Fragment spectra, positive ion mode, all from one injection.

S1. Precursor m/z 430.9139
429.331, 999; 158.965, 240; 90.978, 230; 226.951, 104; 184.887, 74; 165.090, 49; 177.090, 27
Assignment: Reads as inorganic or metal-containing ion. Confidence 0.80. tR 9.8 min.

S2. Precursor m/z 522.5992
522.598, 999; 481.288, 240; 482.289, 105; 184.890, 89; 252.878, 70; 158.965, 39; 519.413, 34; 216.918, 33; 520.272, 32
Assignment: Ion formula C36H76N+; adduct and structure open. A better scan would help confirm this. tR 9.2 min.

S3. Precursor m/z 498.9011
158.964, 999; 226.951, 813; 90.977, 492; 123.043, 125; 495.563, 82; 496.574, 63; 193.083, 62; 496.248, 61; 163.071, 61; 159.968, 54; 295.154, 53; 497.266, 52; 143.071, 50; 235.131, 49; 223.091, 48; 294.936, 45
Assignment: Reads as salt cluster ion (C7H7O14Na8+). Confidence 0.64. tR 11.1 min.

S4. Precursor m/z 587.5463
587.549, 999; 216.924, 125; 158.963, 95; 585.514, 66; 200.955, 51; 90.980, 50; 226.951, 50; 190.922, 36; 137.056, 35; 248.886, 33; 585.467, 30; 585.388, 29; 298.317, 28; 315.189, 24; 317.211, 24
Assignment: Reads as inorganic or metal-containing ion. Confidence 0.80. tR 10.8 min.

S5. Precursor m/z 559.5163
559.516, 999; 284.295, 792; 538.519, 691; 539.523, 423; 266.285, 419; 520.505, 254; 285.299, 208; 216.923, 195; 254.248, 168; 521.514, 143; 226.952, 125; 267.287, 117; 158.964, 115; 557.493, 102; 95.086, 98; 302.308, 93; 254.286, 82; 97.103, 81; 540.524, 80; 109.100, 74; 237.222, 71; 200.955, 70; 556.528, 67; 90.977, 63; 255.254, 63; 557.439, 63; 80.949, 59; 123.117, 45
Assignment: Reads as inorganic or metal-containing ion. A better scan would help confirm this. Confidence 0.78. tR 10.1 min.

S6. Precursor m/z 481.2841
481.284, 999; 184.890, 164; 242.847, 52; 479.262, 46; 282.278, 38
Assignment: Ion formula C28H43NaO3P+; adduct and structure open. This ion alone may not settle the call. tR 9.2 min.

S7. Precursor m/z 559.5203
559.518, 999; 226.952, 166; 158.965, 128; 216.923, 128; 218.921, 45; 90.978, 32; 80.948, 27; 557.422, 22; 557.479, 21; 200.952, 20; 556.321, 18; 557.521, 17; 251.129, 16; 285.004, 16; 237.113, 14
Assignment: Reads as inorganic or metal-containing ion. Confidence 0.80. tR 10.7 min.

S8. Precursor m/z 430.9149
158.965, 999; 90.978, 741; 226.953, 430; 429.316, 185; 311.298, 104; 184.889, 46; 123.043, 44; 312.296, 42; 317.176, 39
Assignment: Reads as salt cluster ion (C6H6O12Na7+). Confidence 0.84. tR 10.6 min.

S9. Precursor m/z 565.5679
310.311, 999 (C20H40NO+); 282.281, 868 (C18H36NO+); 311.315, 226; 299.306, 215 (C18H39N2O+); 327.336, 195; 281.295, 161 (C18H37N2+); 283.284, 160; 309.327, 159 (C20H41N2+); 226.951, 57; 300.312, 47; 90.977, 36; 184.891, 34; 328.338, 28; 158.965, 26; 312.320, 23
Assignment: [M+H]+ of C36H72N2O2; probably N-[2-(hexadecanoylamino)ethyl]octadecanamide, CCCCCCCCCCCCCCCCCC(=O)NCCNC(=O)CCCCCCCCCCCCCCC or a near isomer. Likely class: Fatty Acyls. Confidence 0.73. tR 9.6 min.
Possible structures for C36H72N2O2 [M+H]+ (probability): 73% N-[2-(hexadecanoylamino)ethyl]octadecanamide, CCCCCCCCCCCCCCCCCC(=O)NCCNC(=O)CCCCCCCCCCCCCCC; 27% not listed

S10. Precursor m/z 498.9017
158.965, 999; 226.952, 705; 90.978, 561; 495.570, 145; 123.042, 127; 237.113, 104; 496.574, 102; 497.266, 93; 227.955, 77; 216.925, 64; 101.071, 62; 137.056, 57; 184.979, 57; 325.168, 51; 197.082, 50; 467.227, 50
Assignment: Reads as salt cluster ion (C7H3O10F6Na6+). Confidence 0.96. tR 10.6 min.

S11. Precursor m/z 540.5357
540.534, 999 (precursor); 256.264, 609 (C16H34NO+); 311.296, 527 (C20H39O2+); 284.295, 332 (C18H38NO+); 283.263, 318 (C18H35O2+); 200.953, 226; 312.298, 182; 538.586, 154; 282.280, 146 (C18H36NO+); 285.296, 97; 537.587, 88; 257.266, 81; 184.890, 75; 537.333, 55; 281.296, 48; 86.106, 48; 302.306, 47 (C18H40NO2+); 355.069, 43; 300.318, 40
Assignment: Ion formula C34H70NO3+; adduct and structure open. A better scan would help confirm this. Confidence 0.90. tR 9.4 min.

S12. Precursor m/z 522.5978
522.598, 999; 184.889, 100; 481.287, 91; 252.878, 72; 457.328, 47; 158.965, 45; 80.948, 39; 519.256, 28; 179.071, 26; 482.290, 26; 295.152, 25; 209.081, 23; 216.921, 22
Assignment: Reads as inorganic or metal-containing ion. Confidence 0.80. tR 9.8 min.

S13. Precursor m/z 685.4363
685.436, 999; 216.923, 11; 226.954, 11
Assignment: Ion formula C42H63NaO4P+; adduct and structure open. This ion alone may not settle the call. tR 10.9 min.

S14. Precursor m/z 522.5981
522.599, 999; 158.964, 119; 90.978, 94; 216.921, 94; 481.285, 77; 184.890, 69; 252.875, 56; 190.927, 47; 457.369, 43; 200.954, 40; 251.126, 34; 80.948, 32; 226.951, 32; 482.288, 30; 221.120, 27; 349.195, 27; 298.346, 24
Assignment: Reads as inorganic or metal-containing ion. Confidence 0.80. tR 10.3 min.

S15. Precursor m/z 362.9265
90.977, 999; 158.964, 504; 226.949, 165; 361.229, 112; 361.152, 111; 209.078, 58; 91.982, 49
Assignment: Reads as inorganic or metal-containing ion. Confidence 0.80. tR 10.7 min.

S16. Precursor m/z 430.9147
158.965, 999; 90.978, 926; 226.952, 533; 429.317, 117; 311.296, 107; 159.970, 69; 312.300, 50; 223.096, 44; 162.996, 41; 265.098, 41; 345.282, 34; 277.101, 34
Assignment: Reads as salt cluster ion (C6H6O12Na7+). Confidence 0.84. tR 11.1 min.

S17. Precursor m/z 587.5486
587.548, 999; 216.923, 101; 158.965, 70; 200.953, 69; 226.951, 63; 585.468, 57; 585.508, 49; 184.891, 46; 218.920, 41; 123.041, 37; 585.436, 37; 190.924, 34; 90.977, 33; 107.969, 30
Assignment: Reads as inorganic or metal-containing ion. Confidence 0.80. tR 10.2 min.

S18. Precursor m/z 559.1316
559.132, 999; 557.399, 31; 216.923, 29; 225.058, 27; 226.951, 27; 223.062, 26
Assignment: Reads as siloxane background ion. A better scan would help confirm this. Confidence 0.92. tR 8.3 min.

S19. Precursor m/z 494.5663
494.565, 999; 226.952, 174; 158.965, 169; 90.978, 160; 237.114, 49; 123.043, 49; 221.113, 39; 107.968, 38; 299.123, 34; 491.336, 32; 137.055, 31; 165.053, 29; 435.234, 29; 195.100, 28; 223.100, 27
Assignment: Reads as inorganic or metal-containing ion. A better scan would help confirm this. Confidence 0.78. tR 10.8 min.

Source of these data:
Source: Mus musculus
Instrument: maXis
Health: healthy
Method: C18 reverse phase, positive ESI, Bruker maXis Impact
Extract: 50% methanol
Material: feces
Sex: female
Treatment: Salmonella infection
Time: day 10
Title: SEED - Mouse Fecal Samples
